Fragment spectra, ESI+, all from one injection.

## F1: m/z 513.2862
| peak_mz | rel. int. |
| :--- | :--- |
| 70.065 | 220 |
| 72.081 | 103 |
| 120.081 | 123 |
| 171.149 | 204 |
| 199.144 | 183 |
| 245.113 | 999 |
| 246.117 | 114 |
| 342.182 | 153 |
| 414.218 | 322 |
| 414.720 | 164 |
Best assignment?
Low-mass fragments fit 171.149 C9H19N2O+, 72.081 C4H10N+, 70.065 C4H8N+. Possible markers: 70.065 (proline immonium). Elutes at 5.3 min.

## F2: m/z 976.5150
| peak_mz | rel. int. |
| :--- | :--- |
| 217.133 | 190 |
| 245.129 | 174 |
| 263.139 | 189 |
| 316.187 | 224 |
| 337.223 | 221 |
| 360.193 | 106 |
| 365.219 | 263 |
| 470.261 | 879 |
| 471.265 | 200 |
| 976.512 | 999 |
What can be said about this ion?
Ion formula probably C49H70N9O12+. A better scan would help confirm this. Elutes at 5.3 min.
Assigned peaks: 976.512 C49H70N9O12+ precursor | 337.223 C17H29N4O3+ | 263.139 C14H19N2O3+ | 245.129 C14H17N2O2+ | 217.133 C13H17N2O+

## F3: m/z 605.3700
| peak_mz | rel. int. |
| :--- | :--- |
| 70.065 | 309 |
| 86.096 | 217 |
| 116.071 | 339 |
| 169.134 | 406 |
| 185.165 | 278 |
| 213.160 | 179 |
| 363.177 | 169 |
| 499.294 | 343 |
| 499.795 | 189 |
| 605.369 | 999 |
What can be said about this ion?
Low-mass fragments fit 169.134 C9H17N2O+, 116.071 C5H10NO2+, 86.096 C5H12N+, 70.065 C4H8N+. Possible markers: 86.096 (leucine or isoleucine immonium), 70.065 (proline immonium). Elutes at 5.3 min.

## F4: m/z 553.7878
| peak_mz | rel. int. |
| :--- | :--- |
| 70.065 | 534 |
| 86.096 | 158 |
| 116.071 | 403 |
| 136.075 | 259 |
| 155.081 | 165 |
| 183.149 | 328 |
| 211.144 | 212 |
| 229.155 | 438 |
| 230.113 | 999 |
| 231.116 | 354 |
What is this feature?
Low-mass fragments fit 155.081 C7H11N2O2+, 136.075 C8H10NO+, 116.071 C5H10NO2+, 86.096 C5H12N+, 70.065 C4H8N+. Possible markers: 136.075 (tyrosine immonium), 86.096 (leucine or isoleucine immonium), 70.065 (proline immonium). Elutes at 5.3 min.

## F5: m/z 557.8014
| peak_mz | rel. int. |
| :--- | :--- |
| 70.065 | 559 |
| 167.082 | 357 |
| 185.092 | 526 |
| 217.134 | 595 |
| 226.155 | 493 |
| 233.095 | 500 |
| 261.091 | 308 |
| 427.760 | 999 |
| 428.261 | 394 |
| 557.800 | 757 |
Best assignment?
Low-mass fragments fit 70.065 C4H8N+. Possible markers: 70.065 (proline immonium). Elutes at 5.3 min.

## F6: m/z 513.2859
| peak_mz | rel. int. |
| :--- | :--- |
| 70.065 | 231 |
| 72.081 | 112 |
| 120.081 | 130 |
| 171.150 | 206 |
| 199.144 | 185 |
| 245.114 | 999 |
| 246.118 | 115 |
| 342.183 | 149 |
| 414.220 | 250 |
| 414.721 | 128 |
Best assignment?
Low-mass fragments fit 171.150 C9H19N2O+, 72.081 C4H10N+, 70.065 C4H8N+. Possible markers: 70.065 (proline immonium). Elutes at 5.4 min.

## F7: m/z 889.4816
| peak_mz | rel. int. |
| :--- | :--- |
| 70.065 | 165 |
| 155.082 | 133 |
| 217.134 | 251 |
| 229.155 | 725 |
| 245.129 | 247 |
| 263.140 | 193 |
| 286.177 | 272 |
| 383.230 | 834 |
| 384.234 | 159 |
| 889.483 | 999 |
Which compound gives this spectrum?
Tentatively CCC(C)C(NC(=O)C1CCCN1C(=O)CNC(=O)C1CCCN1C(=O)C(Cc1ccccc1)NC(=O)C1CCCN1C(=O)C(Cc1ccc(O)cc1)NC(=O)C(N)C(C)C)C(=O)O or a related isomer (C46H64N8O10, [M+H]+). Class: Carboxylic acids and derivatives. Elutes at 5.4 min.
Assigned peaks: 889.483 C46H65N8O10+ precursor | 383.230 C19H27N8O+ | 263.140 C17H17N3+• | 245.129 C14H17N2O2+ | 217.134 C13H17N2O+ | 70.065 C4H8N+
Structure candidates for C46H64N8O10 [M+H]+, most likely first: CCC(C)C(NC(=O)C1CCCN1C(=O)CNC(=O)C1CCCN1C(=O)C(Cc1ccccc1)NC(=O)C1CCCN1C(=O)C(Cc1ccc(O)cc1)NC(=O)C(N)C(C)C)C(=O)O: 23% | CCC(C)C(NC(=O)C1CCCN1C(=O)CNC(=O)C1CCCN1C(=O)C(Cc1ccccc1)NC(=O)C1CCCN1C(=O)C(NC(=O)C(N)Cc1ccc(O)cc1)C(C)C)C(=O)O (in silico): 3% | other: 74%

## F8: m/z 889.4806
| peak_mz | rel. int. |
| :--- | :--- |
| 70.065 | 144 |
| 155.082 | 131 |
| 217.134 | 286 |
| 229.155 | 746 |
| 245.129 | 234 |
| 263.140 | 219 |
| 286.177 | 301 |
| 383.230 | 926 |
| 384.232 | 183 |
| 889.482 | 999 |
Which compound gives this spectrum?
Tentatively CCC(C)C(NC(=O)C1CCCN1C(=O)CNC(=O)C1CCCN1C(=O)C(Cc1ccccc1)NC(=O)C1CCCN1C(=O)C(Cc1ccc(O)cc1)NC(=O)C(N)C(C)C)C(=O)O or a related isomer (C46H64N8O10, [M+H]+). Class: Carboxylic acids and derivatives. Elutes at 5.4 min.
Assigned peaks: 889.482 C46H65N8O10+ precursor | 286.177 C14H20N7+ | 263.140 C17H17N3+• | 155.082 C7H11N2O2+ | 70.065 C4H8N+
Structure candidates for C46H64N8O10 [M+H]+, most likely first: CCC(C)C(NC(=O)C1CCCN1C(=O)CNC(=O)C1CCCN1C(=O)C(Cc1ccccc1)NC(=O)C1CCCN1C(=O)C(Cc1ccc(O)cc1)NC(=O)C(N)C(C)C)C(=O)O: 22% | CCC(C)C(NC(=O)C1CCCN1C(=O)CNC(=O)C1CCCN1C(=O)C(Cc1ccccc1)NC(=O)C1CCCN1C(=O)C(NC(=O)C(N)Cc1ccc(O)cc1)C(C)C)C(=O)O (in silico): 3% | other: 75%

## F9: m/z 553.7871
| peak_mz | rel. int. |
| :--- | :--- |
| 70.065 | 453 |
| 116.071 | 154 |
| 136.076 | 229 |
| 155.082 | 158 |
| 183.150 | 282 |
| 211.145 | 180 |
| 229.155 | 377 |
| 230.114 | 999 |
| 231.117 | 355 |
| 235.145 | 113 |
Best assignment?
Low-mass fragments fit 136.076 C8H10NO+, 116.071 C5H10NO2+, 70.065 C4H8N+. Possible markers: 136.076 (tyrosine immonium), 70.065 (proline immonium). Elutes at 5.4 min.

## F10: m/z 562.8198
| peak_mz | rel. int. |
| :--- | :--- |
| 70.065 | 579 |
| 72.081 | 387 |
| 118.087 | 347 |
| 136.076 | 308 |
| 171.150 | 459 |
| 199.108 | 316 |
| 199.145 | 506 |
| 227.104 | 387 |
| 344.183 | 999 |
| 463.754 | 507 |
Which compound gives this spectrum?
Low-mass fragments fit 136.076 C8H10NO+, 118.087 C5H12NO2+, 72.081 C4H10N+, 70.065 C4H8N+. Possible markers: 136.076 (tyrosine immonium), 70.065 (proline immonium). Elutes at 5.4 min.

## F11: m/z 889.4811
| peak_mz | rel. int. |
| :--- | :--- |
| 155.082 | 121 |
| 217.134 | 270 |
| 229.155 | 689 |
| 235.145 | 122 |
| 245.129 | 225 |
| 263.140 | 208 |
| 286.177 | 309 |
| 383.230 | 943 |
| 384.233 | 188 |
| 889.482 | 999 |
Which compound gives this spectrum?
Tentatively CCC(C)C(NC(=O)C1CCCN1C(=O)CNC(=O)C1CCCN1C(=O)C(Cc1ccccc1)NC(=O)C1CCCN1C(=O)C(Cc1ccc(O)cc1)NC(=O)C(N)C(C)C)C(=O)O or a related isomer (C46H64N8O10, [M+H]+). Elutes at 5.4 min.

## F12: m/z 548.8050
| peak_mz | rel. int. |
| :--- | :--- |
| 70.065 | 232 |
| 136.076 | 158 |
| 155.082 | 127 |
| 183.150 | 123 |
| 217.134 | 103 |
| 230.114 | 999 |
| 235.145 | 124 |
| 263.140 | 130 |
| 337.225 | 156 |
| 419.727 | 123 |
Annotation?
Low-mass fragments fit 136.076 C8H10NO+, 70.065 C4H8N+. Possible markers: 136.076 (tyrosine immonium), 70.065 (proline immonium). Elutes at 5.4 min.

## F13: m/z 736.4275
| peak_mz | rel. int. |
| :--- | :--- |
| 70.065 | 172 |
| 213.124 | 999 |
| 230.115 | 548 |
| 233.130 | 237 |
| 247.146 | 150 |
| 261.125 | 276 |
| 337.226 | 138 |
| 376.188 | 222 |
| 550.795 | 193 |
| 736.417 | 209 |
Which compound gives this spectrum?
Low-mass fragments fit 70.065 C4H8N+. Possible markers: 70.065 (proline immonium). Elutes at 5.4 min.

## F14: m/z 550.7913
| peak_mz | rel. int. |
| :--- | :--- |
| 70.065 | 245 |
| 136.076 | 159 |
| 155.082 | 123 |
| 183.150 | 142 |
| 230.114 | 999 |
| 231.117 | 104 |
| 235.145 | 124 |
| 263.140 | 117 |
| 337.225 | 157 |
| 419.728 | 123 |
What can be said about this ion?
Low-mass fragments fit 136.076 C8H10NO+, 70.065 C4H8N+. Possible markers: 136.076 (tyrosine immonium), 70.065 (proline immonium). Elutes at 5.4 min.

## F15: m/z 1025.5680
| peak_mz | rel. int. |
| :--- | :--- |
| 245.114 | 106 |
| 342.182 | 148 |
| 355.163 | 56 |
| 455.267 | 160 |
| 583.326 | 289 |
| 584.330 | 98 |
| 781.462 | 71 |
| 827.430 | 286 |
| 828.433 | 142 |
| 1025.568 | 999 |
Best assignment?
No annotation. Elutes at 5.4 min.

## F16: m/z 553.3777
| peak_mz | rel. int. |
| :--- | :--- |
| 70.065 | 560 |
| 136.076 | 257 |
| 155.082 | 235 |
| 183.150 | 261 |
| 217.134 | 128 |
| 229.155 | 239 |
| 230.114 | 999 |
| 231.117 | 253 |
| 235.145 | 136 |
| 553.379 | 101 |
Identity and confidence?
Low-mass fragments fit 136.076 C8H10NO+, 70.065 C4H8N+. Possible markers: 136.076 (tyrosine immonium), 70.065 (proline immonium). Elutes at 5.4 min.

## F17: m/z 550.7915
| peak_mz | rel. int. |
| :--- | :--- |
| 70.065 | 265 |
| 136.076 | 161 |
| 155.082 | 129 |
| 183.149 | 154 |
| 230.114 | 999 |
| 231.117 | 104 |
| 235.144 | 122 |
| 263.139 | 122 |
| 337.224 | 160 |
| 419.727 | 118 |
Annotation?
Low-mass fragments fit 136.076 C8H10NO+, 70.065 C4H8N+. Possible markers: 136.076 (tyrosine immonium), 70.065 (proline immonium). Elutes at 5.4 min.

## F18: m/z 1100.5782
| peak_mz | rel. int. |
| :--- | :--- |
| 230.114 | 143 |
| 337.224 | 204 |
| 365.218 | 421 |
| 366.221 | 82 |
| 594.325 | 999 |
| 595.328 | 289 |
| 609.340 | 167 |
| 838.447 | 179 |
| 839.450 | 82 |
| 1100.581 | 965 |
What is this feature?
Ion formula C55H78N11O13+; adduct and structure open. Elutes at 5.4 min.

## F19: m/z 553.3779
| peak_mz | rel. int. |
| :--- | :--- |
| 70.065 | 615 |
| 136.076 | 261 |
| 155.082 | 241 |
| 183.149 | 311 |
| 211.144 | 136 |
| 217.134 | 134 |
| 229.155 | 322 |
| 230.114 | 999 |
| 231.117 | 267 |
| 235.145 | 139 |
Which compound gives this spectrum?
Low-mass fragments fit 136.076 C8H10NO+, 70.065 C4H8N+. Possible markers: 136.076 (tyrosine immonium), 70.065 (proline immonium). Elutes at 5.4 min.

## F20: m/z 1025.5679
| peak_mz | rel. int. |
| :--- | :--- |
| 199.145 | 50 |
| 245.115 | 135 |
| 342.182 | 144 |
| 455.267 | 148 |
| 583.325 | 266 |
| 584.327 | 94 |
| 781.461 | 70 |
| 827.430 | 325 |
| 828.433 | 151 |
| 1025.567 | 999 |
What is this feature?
No confident match or formula. Elutes at 5.5 min.

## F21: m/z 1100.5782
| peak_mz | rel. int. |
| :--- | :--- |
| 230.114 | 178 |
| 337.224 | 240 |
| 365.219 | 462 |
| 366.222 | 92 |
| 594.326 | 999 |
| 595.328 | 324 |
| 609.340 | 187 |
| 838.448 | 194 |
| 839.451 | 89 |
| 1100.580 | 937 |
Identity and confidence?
Ion formula C55H78N11O13+; adduct and structure open. Elutes at 5.5 min.

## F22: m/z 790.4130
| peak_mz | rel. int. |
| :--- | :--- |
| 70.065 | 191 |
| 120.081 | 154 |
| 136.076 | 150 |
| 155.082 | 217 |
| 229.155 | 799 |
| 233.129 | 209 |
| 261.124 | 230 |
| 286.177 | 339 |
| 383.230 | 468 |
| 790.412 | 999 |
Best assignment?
[M+H]+ of C41H55N7O9; probably CCC(C)C(NC(=O)C1CCCN1C(=O)CNC(=O)C1CCCN1C(=O)C(Cc1ccccc1)NC(=O)C1CCCN1C(=O)C(N)Cc1ccc(O)cc1)C(=O)O or a near isomer. Elutes at 5.5 min.
Assigned peaks: 790.412 C41H56N7O9+ precursor | 286.177 C14H20N7+ | 261.124 C14H17N2O3+ | 229.155 C11H21N2O3+ | 155.082 C7H11N2O2+ | 136.076 C8H10NO+ | 70.065 C4H8N+
Structure candidates for C41H55N7O9 [M+H]+, most likely first: CCC(C)C(NC(=O)C1CCCN1C(=O)CNC(=O)C1CCCN1C(=O)C(Cc1ccccc1)NC(=O)C1CCCN1C(=O)C(N)Cc1ccc(O)cc1)C(=O)O: 73% | other: 27%

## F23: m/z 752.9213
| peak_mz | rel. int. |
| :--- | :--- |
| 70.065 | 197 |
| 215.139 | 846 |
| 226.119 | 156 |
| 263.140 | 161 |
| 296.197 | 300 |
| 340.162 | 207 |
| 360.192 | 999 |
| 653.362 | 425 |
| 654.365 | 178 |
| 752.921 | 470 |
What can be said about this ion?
Low-mass fragments fit 70.065 C4H8N+. Possible markers: 70.065 (proline immonium). Elutes at 5.5 min.

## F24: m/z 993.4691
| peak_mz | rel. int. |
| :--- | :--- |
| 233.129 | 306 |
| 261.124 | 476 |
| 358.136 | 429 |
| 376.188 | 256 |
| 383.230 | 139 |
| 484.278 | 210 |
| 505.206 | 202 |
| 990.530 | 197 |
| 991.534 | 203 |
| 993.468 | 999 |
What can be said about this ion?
Ion formula probably C47H65N10O14+. A better scan would help confirm this. Elutes at 5.5 min.
Assigned peaks: 993.468 C47H65N10O14+ precursor | 261.124 C14H17N2O3+

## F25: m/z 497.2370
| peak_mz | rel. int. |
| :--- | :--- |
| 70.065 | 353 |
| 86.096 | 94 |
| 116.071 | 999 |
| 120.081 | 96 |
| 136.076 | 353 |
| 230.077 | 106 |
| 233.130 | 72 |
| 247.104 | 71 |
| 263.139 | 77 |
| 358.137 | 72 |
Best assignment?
Low-mass fragments fit 136.076 C8H10NO+, 116.071 C5H10NO2+, 86.096 C5H12N+, 70.065 C4H8N+. Possible markers: 136.076 (tyrosine immonium), 70.065 (proline immonium). Elutes at 5.5 min.

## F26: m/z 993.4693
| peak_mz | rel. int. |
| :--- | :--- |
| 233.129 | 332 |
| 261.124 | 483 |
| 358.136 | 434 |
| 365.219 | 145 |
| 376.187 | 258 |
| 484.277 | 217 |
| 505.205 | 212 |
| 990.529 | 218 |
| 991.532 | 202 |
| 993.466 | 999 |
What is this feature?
Ion formula probably C47H65N10O14+. A better scan would help confirm this. Elutes at 5.5 min.
Assigned peaks: 993.466 C47H65N10O14+ precursor | 261.124 C14H17N2O3+

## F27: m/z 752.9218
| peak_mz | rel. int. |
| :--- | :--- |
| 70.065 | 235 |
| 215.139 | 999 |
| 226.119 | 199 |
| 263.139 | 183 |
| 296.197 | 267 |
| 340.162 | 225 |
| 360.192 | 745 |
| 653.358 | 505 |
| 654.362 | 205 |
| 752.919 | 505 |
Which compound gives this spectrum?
Low-mass fragments fit 70.065 C4H8N+. Possible markers: 70.065 (proline immonium). Elutes at 5.5 min.

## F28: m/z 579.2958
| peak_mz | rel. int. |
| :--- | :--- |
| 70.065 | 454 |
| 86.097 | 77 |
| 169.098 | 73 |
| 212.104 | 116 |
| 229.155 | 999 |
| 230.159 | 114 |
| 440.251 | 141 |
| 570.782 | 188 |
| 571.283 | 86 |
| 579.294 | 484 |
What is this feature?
Low-mass fragments fit 86.097 C5H12N+, 70.065 C4H8N+. Possible markers: 70.065 (proline immonium). Elutes at 5.5 min.

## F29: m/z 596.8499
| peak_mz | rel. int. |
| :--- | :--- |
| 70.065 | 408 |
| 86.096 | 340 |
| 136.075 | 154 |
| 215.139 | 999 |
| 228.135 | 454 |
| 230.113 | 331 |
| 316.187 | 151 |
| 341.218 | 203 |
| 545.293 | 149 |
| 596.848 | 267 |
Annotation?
Low-mass fragments fit 136.075 C8H10NO+, 86.096 C5H12N+, 70.065 C4H8N+. Possible markers: 136.075 (tyrosine immonium), 86.096 (leucine or isoleucine immonium), 70.065 (proline immonium). Elutes at 5.5 min.

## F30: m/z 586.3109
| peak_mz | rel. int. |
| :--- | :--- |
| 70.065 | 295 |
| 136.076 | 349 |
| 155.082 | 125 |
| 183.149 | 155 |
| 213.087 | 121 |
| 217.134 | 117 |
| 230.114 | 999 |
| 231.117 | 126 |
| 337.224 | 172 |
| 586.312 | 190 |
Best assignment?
Low-mass fragments fit 155.082 C7H11N2O2+, 136.076 C8H10NO+, 70.065 C4H8N+. Possible markers: 136.076 (tyrosine immonium), 70.065 (proline immonium). Candidate ion formulas, none certain: C31H44N3O8+ (92% of fragment height). Elutes at 5.5 min.

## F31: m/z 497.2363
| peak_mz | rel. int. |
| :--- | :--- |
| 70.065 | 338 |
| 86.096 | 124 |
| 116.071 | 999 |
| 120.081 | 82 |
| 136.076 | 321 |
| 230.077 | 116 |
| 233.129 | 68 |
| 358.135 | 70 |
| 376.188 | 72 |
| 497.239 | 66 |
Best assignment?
Low-mass fragments fit 116.071 C5H10NO2+, 86.096 C5H12N+, 70.065 C4H8N+. Possible markers: 70.065 (proline immonium). Elutes at 5.5 min.

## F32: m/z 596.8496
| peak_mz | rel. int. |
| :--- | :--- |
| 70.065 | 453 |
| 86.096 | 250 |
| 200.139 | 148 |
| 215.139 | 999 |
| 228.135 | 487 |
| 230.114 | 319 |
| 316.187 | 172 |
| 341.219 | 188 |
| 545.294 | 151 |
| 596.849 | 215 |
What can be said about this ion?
Low-mass fragments fit 86.096 C5H12N+, 70.065 C4H8N+. Possible markers: 86.096 (leucine or isoleucine immonium), 70.065 (proline immonium). Elutes at 5.5 min.

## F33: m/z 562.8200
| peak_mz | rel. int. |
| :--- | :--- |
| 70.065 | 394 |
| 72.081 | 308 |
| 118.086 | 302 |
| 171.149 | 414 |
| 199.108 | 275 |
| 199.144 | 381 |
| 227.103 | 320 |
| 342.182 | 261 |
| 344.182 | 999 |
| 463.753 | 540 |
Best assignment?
Low-mass fragments fit 171.149 C9H19N2O+, 118.086 C5H12NO2+, 72.081 C4H10N+, 70.065 C4H8N+. Possible markers: 70.065 (proline immonium). Elutes at 5.5 min.

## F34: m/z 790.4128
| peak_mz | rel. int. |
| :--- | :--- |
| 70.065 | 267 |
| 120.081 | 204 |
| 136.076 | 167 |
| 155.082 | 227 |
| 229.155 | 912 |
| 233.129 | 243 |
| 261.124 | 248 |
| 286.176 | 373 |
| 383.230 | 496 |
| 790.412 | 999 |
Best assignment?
[M+H]+ of C41H55N7O9; probably CCC(C)C(NC(=O)C1CCCN1C(=O)CNC(=O)C1CCCN1C(=O)C(Cc1ccccc1)NC(=O)C1CCCN1C(=O)C(N)Cc1ccc(O)cc1)C(=O)O or a near isomer. Elutes at 5.5 min.
Assigned peaks: 790.412 C41H56N7O9+ precursor | 261.124 C14H17N2O3+ | 233.129 C13H17N2O2+ | 229.155 C11H21N2O3+ | 155.082 C7H11N2O2+ | 136.076 C8H10NO+ | 70.065 C4H8N+
Structure candidates for C41H55N7O9 [M+H]+, most likely first: CCC(C)C(NC(=O)C1CCCN1C(=O)CNC(=O)C1CCCN1C(=O)C(Cc1ccccc1)NC(=O)C1CCCN1C(=O)C(N)Cc1ccc(O)cc1)C(=O)O: 73% | other: 27%

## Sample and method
Acquired on: impact
Medium: LB
Extract: solid-phase extraction
Time: 24 h
Run type: medium control
Project: Burkholderia trimethoprim LB
